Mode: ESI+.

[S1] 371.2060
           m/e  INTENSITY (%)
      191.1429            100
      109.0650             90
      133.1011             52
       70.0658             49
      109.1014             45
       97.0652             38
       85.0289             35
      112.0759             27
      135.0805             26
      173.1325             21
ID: Neutral losses: C6H12O6 to 191.1429. Low-mass fragments fit 173.1325 C13H17+, 135.0805 C9H11O+, 133.1011 C10H13+, 112.0759 C6H10NO+, 109.1014 C8H13+, 109.0650 C7H9O+, 97.0652 C6H9O+, 85.0289 C4H5O2+. CE 27.5.

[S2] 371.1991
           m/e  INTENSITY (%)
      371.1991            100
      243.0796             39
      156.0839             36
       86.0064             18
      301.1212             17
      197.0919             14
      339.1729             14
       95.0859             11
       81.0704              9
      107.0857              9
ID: Formula candidates: C18H31N2O4S+ (score 0.57, explains 90%). The first would be C18H30N2O4S as [M+H]+. Under C18H31N2O4S+: peaks explained: 301.1212 C13H21N2O4S+, 243.0796 C10H15N2O3S+, 197.0919 C9H13N2O3+, 156.0839 C8H14NS+, 107.0857 C8H11+, 95.0859 C7H11+, 86.0064 C3H4NS+, 81.0704 C6H9+. Neutral losses: CH4O to 339.1729. CE 27.5.

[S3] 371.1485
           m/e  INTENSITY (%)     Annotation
      339.1223            100    C20H19O5+
      371.1486             55 C21H23O6+ precursor
      265.0854             20    C17H13O3+
      293.1169             13    C19H17O3+
      252.0779             12   C16H12O3+•
      249.0908             12    C17H13O2+
      280.0728             12   C17H12O4+•
      266.0931             12   C17H14O3+•
      296.1039             12   C18H16O4+•
      311.1270             11
ID: Ion C21H23O6+, likely [M+H]+ of C21H22O6; structure open. (p = 0.80). CE 27.5.

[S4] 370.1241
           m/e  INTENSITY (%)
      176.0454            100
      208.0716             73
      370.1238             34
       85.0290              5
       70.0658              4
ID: Formula candidates: C15H20N3O8+ (score 0.46, explains 61%). Neutral losses: C6H10O5 to 208.0716. CE 27.5.

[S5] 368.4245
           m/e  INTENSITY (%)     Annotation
      368.4247            100 C25H54N+ precursor
       60.0816             19      C3H10N+
       57.0707              4        C4H9+
       71.0862              2       C5H11+
       85.1016              1       C6H13+
       58.0659              1       C3H8N+
       67.0550              1
       69.0706              1
       91.0548              1
       95.0859              1
ID: [M]+ of C25H54N; probably docosyl(trimethyl)azanium, CCCCCCCCCCCCCCCCCCCCCC[N+](C)(C)C or a near isomer. (p = 0.77). CE 27.5.
Ranked candidates for C25H54N [M]+: docosyl(trimethyl)azanium, CCCCCCCCCCCCCCCCCCCCCC[N+](C)(C)C 0.77; not listed 0.23

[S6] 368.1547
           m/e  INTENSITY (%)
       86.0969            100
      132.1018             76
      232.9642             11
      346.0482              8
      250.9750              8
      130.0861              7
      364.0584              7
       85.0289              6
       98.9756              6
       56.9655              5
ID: Formula candidates: C14H26NO10+ (score 0.70, explains 50%). Low-mass fragments fit 132.1018 C6H14NO2+, 130.0861 C6H12NO2+, 86.0969 C5H12N+, 85.0289 C4H5O2+. CE 27.5.

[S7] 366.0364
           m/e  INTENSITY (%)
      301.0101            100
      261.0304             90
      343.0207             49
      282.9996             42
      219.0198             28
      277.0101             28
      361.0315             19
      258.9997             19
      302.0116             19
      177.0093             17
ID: Likely metal adduct ion. (p = 0.53). CE 27.5.

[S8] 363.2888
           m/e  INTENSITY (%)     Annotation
      363.2889            100 C23H39O3+ precursor
      179.1428             62     C12H19O+
      123.0805             39      C8H11O+
      109.0650             13       C7H9O+
       81.0704             11        C6H9+
       95.0859              8       C7H11+
       69.0706              6        C5H9+
       93.0703              5        C7H9+
       57.0708              5        C4H9+
       67.0548              4        C5H7+
ID: [M+H]+ of C23H38O3; a weak lead is methyl 11-(3,4-dimethyl-5-pentylfuran-2-yl)undec-10-enoate, CCCCCc1oc(C=CCCCCCCCCC(=O)OC)c(C)c1C or something close to it. Likely class: Fatty Acyls. (p = 0.57). CE 27.5.
Ranked candidates for C23H38O3 [M+H]+: methyl 11-(3,4-dimethyl-5-pentylfuran-2-yl)undec-10-enoate, CCCCCc1oc(C=CCCCCCCCCC(=O)OC)c(C)c1C 0.57; not listed 0.43

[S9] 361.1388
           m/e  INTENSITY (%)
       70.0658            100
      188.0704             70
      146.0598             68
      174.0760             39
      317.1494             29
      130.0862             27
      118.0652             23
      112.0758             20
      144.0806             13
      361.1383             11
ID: Neutral losses: CO2 to 317.1494. Low-mass fragments fit 146.0598 C9H8NO+, 144.0806 C10H10N+, 130.0862 C6H12NO2+, 118.0652 C8H8N+, 112.0758 C6H10NO+. CE 27.5.

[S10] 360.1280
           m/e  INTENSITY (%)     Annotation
      163.0388            100      C9H7O3+
      181.0493             50      C9H9O4+
      135.0438             14      C8H7O2+
       85.0289             13      C4H5O2+
      145.0281             12      C9H5O2+
       86.0969              9
       70.0659              9
      127.0389              8      C6H7O3+
      122.0238              7
      145.0493              5      C6H9O4+
ID: [M+NH4]+ of C15H18O9; probably Glucocaffeic acid, O=C(O)C=Cc1ccc(OC2OC(CO)C(O)C(O)C2O)c(O)c1 or a near isomer. (p = 0.89). CE 27.5.
Ranked candidates for C15H18O9 [M+NH4]+: Glucocaffeic acid, O=C(O)C=Cc1ccc(OC2OC(CO)C(O)C(O)C2O)c(O)c1 0.22; Caffeic acid 3-glucoside, O=C(O)C=Cc1ccc(O)c(OC2OC(CO)C(O)C(O)C2O)c1 0.21; Caffeic acid hexoside, O=C(C=Cc1ccc(O)c(O)c1)OC1OC(CO)C(O)C(O)C1O 0.11; not listed 0.46

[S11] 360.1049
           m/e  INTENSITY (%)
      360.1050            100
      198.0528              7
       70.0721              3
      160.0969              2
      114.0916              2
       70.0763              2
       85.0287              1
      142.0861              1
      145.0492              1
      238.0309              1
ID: Neutral losses: C6H10O5 to 198.0528. Low-mass fragments fit 160.0969 C7H14NO3+, 142.0861 C7H12NO2+, 114.0916 C6H12NO+, 85.0287 C4H5O2+. CE 27.5.

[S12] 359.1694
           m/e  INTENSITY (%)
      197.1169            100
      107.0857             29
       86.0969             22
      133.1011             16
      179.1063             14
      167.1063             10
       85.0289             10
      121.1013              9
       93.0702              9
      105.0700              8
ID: Neutral losses: C6H10O5 to 197.1169, C6H12O6 to 179.1063. Low-mass fragments fit 133.1011 C10H13+, 121.1013 C9H13+, 107.0857 C8H11+, 105.0700 C8H9+, 93.0702 C7H9+, 86.0969 C5H12N+, 85.0289 C4H5O2+. CE 27.5.

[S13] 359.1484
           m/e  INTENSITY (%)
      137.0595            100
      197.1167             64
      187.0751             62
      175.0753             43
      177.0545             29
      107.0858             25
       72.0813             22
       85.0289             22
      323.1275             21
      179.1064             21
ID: Neutral losses: 2 H2O to 323.1275. Low-mass fragments fit 107.0858 C8H11+, 85.0289 C4H5O2+, 72.0813 C4H10N+. CE 27.5.

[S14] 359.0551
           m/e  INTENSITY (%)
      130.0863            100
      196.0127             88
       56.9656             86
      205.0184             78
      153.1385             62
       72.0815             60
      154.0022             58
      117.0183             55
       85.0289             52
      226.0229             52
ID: Low-mass fragments fit 153.1385 C9H17N2+, 130.0863 C6H12NO2+, 117.0183 C4H5O4+, 85.0289 C4H5O2+. CE 27.5.

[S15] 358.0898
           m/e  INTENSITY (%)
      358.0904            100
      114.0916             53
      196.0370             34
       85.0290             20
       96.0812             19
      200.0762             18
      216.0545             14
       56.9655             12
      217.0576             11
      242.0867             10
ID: Formula candidates: C11H21NO10P+ (score 0.26, explains 67%). Neutral losses: C6H10O5 to 196.0370. Low-mass fragments fit 114.0916 C6H12NO+, 96.0812 C6H10N+, 85.0290 C4H5O2+. CE 27.5.

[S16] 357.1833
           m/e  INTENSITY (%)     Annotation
      179.0482            100  C5H11N2O3S+
       95.0859             80       C7H11+
       76.0221             76      C2H6NS+
       67.0549             63        C5H7+
      162.0217             57    C5H8NO3S+
       81.0704             52        C6H9+
      109.1014             50       C8H13+
      357.1879             48 C17H29N2O4S+ precursor
      179.1428             38     C12H19O+
      151.1480             38      C11H19+
ID: Ion C17H29N2O4S+, likely [M+H]+ of C17H28N2O4S; structure open. (p = 0.86). CE 27.5.

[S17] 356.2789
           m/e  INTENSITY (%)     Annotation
       62.0608            100      C2H8NO+
      338.2685             46   C20H36NO3+
      320.2576             17
       81.0704             16        C6H9+
       95.0860             16       C7H11+
       67.0549             13        C5H7+
       93.0703             12        C7H9+
      226.1796             12   C13H24NO2+
       69.0706              9        C5H9+
      105.0701              8        C8H9+
ID: Ion C20H38NO4+, likely [M+H]+ of C20H37NO4; structure open. (p = 0.82). CE 27.5.

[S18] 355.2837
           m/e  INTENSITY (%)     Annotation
       81.0704            100        C6H9+
       95.0859             92       C7H11+
       67.0549             76        C5H7+
      263.2366             56     C18H31O+
      245.2262             49      C18H29+
      109.1014             48       C8H13+
      337.2733             40    C21H37O3+
       69.0706             36        C5H9+
       55.0550             33        C4H7+
      121.1012             31       C9H13+
ID: Ion C21H39O4+, likely [M+H]+ of C21H38O4; structure open. (p = 0.97). CE 27.5.

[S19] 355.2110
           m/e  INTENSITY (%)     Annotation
       94.0655            100
      137.0960             99      C9H13O+
      148.0755             86
      194.0811             79
       85.0289             54      C4H5O2+
      176.0705             51
      193.1586             45     C13H21O+
       95.0859             44       C7H11+
      130.0651             38
      201.0545             32
ID: Best ion formula, uncertain: C19H31O6+. (p = 0.87). CE 27.5.

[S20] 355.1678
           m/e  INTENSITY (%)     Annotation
      355.1680            100 C17H27N2O4S+ precursor
      285.0897             11 C12H17N2O4S+
      194.1538             10    C12H20NO+
      112.0395              7     C5H6NO2+
       84.0449              6      C4H6NO+
      216.0688              5   C9H14NO3S+
      224.1461              5    C13H22NS+
      252.1412              5   C14H22NOS+
      337.1572              5
       95.0860              5       C7H11+
ID: Best ion formula, uncertain: C17H27N2O4S+. (p = 0.57). CE 27.5.

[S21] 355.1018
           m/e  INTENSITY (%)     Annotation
      105.0337            100       C7H5O+
      179.0701             25    C10H11O3+
      193.0494             11     C10H9O4+
      197.0806             10    C10H13O4+
      201.0542              7     C12H9O3+
       85.0289              6      C4H5O2+
      123.0441              6      C7H7O2+
      337.0902              5
       95.0495              5       C6H7O+
       73.0290              4
ID: [M+H-H2O]+ of C16H20O10; a weak lead is O=C(OCC(O)COC1OC(C(=O)O)C(O)C(O)C1O)c1ccccc1 or something close to it. (p = 0.61). CE 27.5.
Ranked candidates for C16H20O10 [M+H-H2O]+: O=C(OCC(O)COC1OC(C(=O)O)C(O)C(O)C1O)c1ccccc1 0.61; O=C(OCC(CO)OC1OC(C(=O)O)C(O)C(O)C1O)c1ccccc1 (in silico) 0.04; not listed 0.35

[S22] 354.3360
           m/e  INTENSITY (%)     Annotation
      354.3360            100 C22H44NO2+ precursor
       69.0706             34        C5H9+
       58.0659             29       C3H8N+
       95.0859             27       C7H11+
       57.0706             25        C4H9+
       81.0704             24        C6H9+
       55.0550             22        C4H7+
       83.0860             22       C6H11+
      336.3255             15    C22H42NO+
       71.0862             15       C5H11+
ID: Ion C22H44NO2+, likely [M+H]+ of C22H43NO2; structure open. (p = 0.75). CE 27.5.

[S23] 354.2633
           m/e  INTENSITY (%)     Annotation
       62.0608            100      C2H8NO+
      336.2527             88   C20H34NO3+
      354.2617             30 C20H36NO4+ precursor
       93.0703             26        C7H9+
       81.0704             21        C6H9+
       79.0549             21        C6H7+
       95.0859             19       C7H11+
      107.0858             18       C8H11+
       67.0549             18        C5H7+
      228.1589             15   C12H22NO3+
ID: Ion C20H36NO4+, likely [M+H]+ of C20H35NO4; structure open. (p = 0.80). CE 27.5.

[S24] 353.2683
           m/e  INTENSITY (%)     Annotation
       81.0705            100        C6H9+
       67.0550             91        C5H7+
      261.2212             85     C18H29O+
       95.0860             72       C7H11+
       93.0703             55        C7H9+
       79.0548             42        C6H7+
      109.1014             39       C8H13+
      107.0858             34       C8H11+
      121.1014             33       C9H13+
      135.1167             28      C10H15+
ID: Tentatively the lipid MG 18:3 (C21H36O4, [M+H]+). (p = 0.57). CE 27.5.

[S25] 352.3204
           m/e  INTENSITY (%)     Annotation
      335.2940            100    C22H39O2+
       81.0704             93        C6H9+
       95.0859             91       C7H11+
       67.0549             73        C5H7+
      109.1014             42       C8H13+
      352.3206             31 C22H42NO2+ precursor
       69.0705             30        C5H9+
       57.0706             25        C4H9+
      123.1168             24       C9H15+
       55.0550             21        C4H7+
ID: Tentatively the lipid FA 22:3 (C22H38O2, [M+NH4]+). (p = 0.50). CE 27.5.

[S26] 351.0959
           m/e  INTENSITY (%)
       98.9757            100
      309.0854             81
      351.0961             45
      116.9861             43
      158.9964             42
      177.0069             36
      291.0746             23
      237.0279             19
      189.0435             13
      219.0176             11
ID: Reads as calcium adduct ion (CaC12H23O9+). (p = 0.72). CE 27.5.

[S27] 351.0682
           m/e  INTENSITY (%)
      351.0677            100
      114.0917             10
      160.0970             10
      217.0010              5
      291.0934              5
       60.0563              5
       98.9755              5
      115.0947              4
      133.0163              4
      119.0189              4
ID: Low-mass fragments fit 160.0970 C7H14NO3+, 114.0917 C6H12NO+. CE 27.5.

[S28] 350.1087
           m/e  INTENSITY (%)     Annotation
      101.0423            100       C5H9S+
      128.0706             78    C6H10NO2+
      177.0401             68    C7H13OS2+
      205.0351             28   C8H13O2S2+
      100.0761             24     C5H10NO+
      146.0810             19    C6H12NO3+
      350.1091             19 C14H24NO5S2+ precursor
       82.0657             13       C5H8N+
      332.0984             13 C14H22NO4S2+
      127.0576             12      C7H11S+
ID: Ion C14H24NO5S2+, likely [M+H]+ of C14H23NO5S2; structure open. (p = 0.78). CE 27.5.

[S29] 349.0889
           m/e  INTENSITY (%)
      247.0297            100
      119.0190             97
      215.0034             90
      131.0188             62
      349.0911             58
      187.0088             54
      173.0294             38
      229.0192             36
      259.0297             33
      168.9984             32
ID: Unknown. CE 27.5.

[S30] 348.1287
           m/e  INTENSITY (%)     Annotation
      168.0655            100    C8H10NO3+
      140.0705             39    C7H10NO2+
       69.0706             38        C5H9+
      186.0762             19    C8H12NO4+
      210.0760             16   C10H12NO4+
       85.0290             15      C4H5O2+
      182.0813              9    C9H12NO3+
       97.0288              6      C5H5O2+
       70.0659              5       C4H8N+
      112.0760              5     C6H10NO+
ID: Ion C14H22NO9+, likely [M+H]+ of C14H21NO9; structure open. (p = 0.86). CE 27.5.

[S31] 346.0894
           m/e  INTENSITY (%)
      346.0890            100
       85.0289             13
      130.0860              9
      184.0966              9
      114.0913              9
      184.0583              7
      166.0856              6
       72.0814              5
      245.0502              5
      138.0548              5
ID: Formula candidates: C10H21NO10P+ (score 0.47, explains 69%); C15H17NNaO7+ (score 0.16, explains 73%). Low-mass fragments fit 138.0548 C7H8NO2+, 130.0860 C6H12NO2+, 114.0913 C6H12NO+, 85.0289 C4H5O2+, 72.0814 C4H10N+. CE 27.5.

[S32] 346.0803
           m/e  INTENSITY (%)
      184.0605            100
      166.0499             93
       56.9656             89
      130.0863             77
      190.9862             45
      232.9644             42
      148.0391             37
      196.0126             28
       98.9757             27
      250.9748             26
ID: Low-mass fragments fit 148.0391 C8H6NO2+, 130.0863 C6H12NO2+. CE 27.5.

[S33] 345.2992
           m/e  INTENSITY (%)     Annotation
       81.0705            100        C6H9+
       95.0859             86       C7H11+
       69.0706             70        C5H9+
      123.1169             67       C9H15+
      109.1014             63       C8H13+
      137.0597             52
      291.2675             48
      177.0909             40
      107.0856             33       C8H11+
       83.0860             31       C6H11+
ID: Ion C20H41O4+, likely [M+H]+ of C20H40O4; structure open. (p = 0.85). CE 27.5.

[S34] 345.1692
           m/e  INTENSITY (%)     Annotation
      177.0909            100    C11H13O2+
      137.0596             52      C8H9O2+
      163.0752             38    C10H11O2+
      327.1221             22
      299.0909             21
      131.0491             17       C9H7O+
      151.0753             13     C9H11O2+
      103.0546              8        C8H7+
      221.1167              8    C13H17O3+
      269.0808              8
ID: Ion C20H25O5+, likely [M+H]+ of C20H24O5; structure open. (p = 0.89). CE 27.5.

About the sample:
Organism listed for the study: Ziziphus jujuba
Mass spectrometer: Q Exactive
Study: Reference metabolome of Ziziphus jujuba, several tissues, redundant spectra removed
